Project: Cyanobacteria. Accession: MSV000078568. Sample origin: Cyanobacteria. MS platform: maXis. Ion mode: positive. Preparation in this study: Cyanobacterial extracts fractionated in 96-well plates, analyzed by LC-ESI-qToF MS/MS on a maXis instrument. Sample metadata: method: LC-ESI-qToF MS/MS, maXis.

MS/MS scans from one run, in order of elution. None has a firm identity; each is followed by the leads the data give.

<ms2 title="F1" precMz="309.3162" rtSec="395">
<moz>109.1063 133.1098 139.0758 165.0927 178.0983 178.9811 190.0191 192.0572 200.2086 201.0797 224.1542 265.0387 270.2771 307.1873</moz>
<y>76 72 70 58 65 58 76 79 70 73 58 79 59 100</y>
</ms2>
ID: Ion formula probably C21H41O+. Another ion of the same compound would help confirm this.

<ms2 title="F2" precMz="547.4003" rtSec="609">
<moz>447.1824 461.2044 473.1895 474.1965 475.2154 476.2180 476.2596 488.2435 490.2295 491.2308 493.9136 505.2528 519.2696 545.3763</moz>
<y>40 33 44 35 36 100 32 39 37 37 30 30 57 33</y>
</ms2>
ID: The ion is C33H55O6+. A better scan would help confirm this.

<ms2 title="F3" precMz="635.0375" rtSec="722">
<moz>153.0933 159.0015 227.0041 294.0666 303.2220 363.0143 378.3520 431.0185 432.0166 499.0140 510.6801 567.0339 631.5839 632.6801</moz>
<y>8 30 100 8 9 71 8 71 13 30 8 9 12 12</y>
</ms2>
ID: Reads as inorganic or metal-containing ion. A better scan would help confirm this.

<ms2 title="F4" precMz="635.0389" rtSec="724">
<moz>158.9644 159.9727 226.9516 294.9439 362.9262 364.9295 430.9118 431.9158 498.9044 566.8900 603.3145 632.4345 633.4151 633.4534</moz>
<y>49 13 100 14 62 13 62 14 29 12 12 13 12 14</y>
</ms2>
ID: Reads as inorganic or metal-containing ion.

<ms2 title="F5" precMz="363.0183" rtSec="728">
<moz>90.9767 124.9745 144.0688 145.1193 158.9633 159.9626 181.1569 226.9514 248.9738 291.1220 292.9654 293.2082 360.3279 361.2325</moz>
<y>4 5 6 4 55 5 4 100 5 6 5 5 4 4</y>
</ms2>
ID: Reads as inorganic or metal-containing ion.
